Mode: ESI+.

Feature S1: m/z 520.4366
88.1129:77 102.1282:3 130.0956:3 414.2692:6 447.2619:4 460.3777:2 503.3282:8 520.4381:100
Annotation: Candidate ion formulas, none certain: C32H58NO4+ (43% of fragment height). Assuming C32H58NO4+: fragment formulas: 102.1282 C6H16N+, 88.1129 C5H14N+. Retention 303 s.

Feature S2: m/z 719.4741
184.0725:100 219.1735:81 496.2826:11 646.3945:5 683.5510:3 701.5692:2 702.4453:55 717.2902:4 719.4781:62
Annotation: Candidate ion formulas, none certain: C42H63N4O6+ (86% of fragment height). Losses from the precursor: NH3 to 702.4453. Retention 310 s.

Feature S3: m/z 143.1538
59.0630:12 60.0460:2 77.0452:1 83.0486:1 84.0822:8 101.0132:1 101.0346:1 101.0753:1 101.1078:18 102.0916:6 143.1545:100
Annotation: Ion formula probably C8H19N2+. This spectrum alone may not be enough to confirm it. Retention 301 s.

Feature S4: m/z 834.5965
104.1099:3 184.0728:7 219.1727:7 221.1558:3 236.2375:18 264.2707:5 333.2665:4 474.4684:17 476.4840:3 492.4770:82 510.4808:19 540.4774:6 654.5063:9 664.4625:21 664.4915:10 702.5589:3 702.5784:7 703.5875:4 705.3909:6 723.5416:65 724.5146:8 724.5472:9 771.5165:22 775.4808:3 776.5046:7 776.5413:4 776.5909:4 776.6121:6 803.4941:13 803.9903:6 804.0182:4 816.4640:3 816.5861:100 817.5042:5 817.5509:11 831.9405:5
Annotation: Ion formula probably C44H84NO13+. A better scan would help confirm this. Retention 311 s.
Annotated peaks: 816.5861 C44H82NO12+; 723.5416 C42H75O9+; 664.4625 C34H66NO11+; 492.4770 C32H62NO2+; 474.4684 C32H60NO+; 236.2375 C16H30N+

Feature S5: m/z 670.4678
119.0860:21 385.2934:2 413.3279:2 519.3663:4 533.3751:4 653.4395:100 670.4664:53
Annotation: Likely formula C40H60O7 ([M+NH4]+, ion C40H64NO7+). Retention 323 s.
Ranked candidates for C40H60O7 [M+NH4]+: CCCCCCCCCCCCCCCCCC(=O)OCC(O)C1OC(c2ccc(C)cc2)OC2COC(c3ccc(C)cc3)OC21: 0.30; CCCCCCCCCCCCCCCCCC(=O)OCC(O)C1OC(c2ccc(C)c(C)c2)OC2COC(c3ccccc3)OC21 (in silico): 0.03; CCCCCCCCCCCCCCCC(=O)OCC(O)C1OC(c2ccc(CC)cc2)OC2COC(c3ccc(CC)cc3)OC21 (in silico): 0.03; none of these: 0.64
Annotated peaks: 670.4664 precursor; 653.4395 C40H61O7+; 519.3663 C31H51O6+; 119.0860 C9H11+

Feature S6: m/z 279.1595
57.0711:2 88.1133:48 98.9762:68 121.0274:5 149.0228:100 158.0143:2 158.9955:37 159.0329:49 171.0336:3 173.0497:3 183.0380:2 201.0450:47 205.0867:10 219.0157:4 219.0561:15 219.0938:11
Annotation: Ion formula probably C16H23O4+. Possibly formed in the source. Some main peaks are unassigned, so the spectrum may be mixed. Retention 302 s.

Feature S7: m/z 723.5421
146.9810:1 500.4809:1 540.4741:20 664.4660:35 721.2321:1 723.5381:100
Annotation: A weak lead: SM 34:2;O2, C39H77N2O6P, [M+Na]+. Retention 311 s.
Annotated peaks: 723.5381 precursor; 664.4660 C36H68NNaO6P+

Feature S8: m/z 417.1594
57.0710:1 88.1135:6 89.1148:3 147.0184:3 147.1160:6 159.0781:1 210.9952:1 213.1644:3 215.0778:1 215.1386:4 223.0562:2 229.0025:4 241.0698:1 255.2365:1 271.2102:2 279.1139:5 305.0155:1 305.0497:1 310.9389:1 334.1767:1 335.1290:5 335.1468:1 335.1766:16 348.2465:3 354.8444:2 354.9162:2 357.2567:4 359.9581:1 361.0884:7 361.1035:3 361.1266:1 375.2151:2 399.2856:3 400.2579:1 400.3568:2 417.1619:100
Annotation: Ion formula probably C19H31O6P2+. A better scan would help confirm this. Retention 308 s.

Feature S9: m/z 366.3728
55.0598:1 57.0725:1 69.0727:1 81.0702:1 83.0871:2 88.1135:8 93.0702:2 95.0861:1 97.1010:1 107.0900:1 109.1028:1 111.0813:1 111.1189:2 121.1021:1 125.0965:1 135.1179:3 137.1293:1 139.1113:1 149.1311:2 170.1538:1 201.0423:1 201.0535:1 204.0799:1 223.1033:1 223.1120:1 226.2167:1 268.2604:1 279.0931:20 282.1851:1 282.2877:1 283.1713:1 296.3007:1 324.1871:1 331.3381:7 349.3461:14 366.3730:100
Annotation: Losses from the precursor: NH3 to 349.3461. By mass alone: 121.1021 C9H13+, 97.1010 C7H13+, 93.0702 C7H9+, 81.0702 C6H9+. Retention 322 s.

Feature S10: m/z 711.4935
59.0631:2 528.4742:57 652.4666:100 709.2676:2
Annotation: Ion formula probably C42H67N2O7+. This ion alone may not settle the call. Retention 323 s.
Annotated peaks: 652.4666 C41H64O6+•

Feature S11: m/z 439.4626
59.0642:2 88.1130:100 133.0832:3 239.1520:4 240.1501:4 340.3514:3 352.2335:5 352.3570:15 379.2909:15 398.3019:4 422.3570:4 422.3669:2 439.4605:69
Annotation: Likely formula C28H59N2O ([M]+, ion C28H59N2O+). Retention 308 s.
Ranked candidates for C28H59N2O [M]+: CCCCCCCCCCCCCCCCCCCCCC(=O)NC[N+](C)(C)CCC (in silico): 0.14; none of these: 0.86
Annotated peaks: 439.4605 precursor; 352.3570 C23H46NO+; 88.1130 C5H14N+

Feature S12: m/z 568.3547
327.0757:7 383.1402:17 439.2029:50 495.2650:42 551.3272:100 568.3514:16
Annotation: Likely formula C34H47O4P ([M+NH4]+, ion C34H51NO4P+). Retention 335 s.
Ranked candidates for C34H47O4P [M+NH4]+: bis(2,4-ditert-butylphenyl) phenyl phosphate, CC(C)(C)c1ccc(OP(=O)(Oc2ccccc2)Oc2ccc(C(C)(C)C)cc2C(C)(C)C)c(C(C)(C)C)c1: 0.22; CC(C)(C)c1ccc(OP(=O)(Oc2ccc(C(C)(C)C)cc2)Oc2ccc(C(C)(C)C)cc2C(C)(C)C)cc1 (in silico): 0.12; none of these: 0.66
Annotated peaks: 568.3514 precursor; 551.3272 C34H48O4P+; 495.2650 C30H40O4P+; 439.2029 C26H32O4P+; 383.1402 C22H24O4P+

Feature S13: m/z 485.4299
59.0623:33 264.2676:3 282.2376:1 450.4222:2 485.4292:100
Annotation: Ion formula probably C28H57N2O4+. This ion alone may not settle the call. Retention 328 s.

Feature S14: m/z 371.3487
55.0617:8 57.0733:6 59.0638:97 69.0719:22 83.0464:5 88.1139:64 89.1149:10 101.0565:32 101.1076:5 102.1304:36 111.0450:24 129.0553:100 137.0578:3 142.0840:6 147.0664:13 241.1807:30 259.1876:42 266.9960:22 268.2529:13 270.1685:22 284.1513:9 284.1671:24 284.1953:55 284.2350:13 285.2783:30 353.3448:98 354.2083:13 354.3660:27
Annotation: By mass alone: 129.0553 C6H9O3+, 111.0450 C6H7O2+, 101.1076 C5H13N2+. Retention 307 s.

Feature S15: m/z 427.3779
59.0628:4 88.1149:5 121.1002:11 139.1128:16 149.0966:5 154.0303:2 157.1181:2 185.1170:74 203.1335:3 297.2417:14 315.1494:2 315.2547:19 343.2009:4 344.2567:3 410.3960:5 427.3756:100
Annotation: Likely formula C26H50O4 ([M+H]+, ion C26H51O4+). Class: Fatty Acyls. A better scan would help confirm this. Retention 329 s.
Ranked candidates for C26H50O4 [M+H]+: Dioctyl sebacate, CCCCCCCCOC(=O)CCCCCCCCC(=O)OCCCCCCCC: 0.11; bis (2ethylhexyl) sebacate, CCCCC(CC)COC(=O)CCCCCCCCC(=O)OCC(CC)CCCC: 0.09; none of these: 0.80
Annotated peaks: 427.3756 precursor; 315.2547 C18H35O4+; 297.2417 C18H33O3+; 185.1170 C10H17O3+; 149.0966 C10H13O+; 121.1002 C9H13+

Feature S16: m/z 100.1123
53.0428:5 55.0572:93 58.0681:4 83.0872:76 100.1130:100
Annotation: Composition C6H14N+; not identified further. Retention 312 s.

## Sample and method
Sample origin: Homo sapiens
Study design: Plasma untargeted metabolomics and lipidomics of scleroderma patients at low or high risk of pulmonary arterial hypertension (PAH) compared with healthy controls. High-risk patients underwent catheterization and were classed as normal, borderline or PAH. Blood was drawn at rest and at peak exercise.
Clinical group: scleroderma with PAH
Material: plasma
Method: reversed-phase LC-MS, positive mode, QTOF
Treatment: peak exercise
Dataset: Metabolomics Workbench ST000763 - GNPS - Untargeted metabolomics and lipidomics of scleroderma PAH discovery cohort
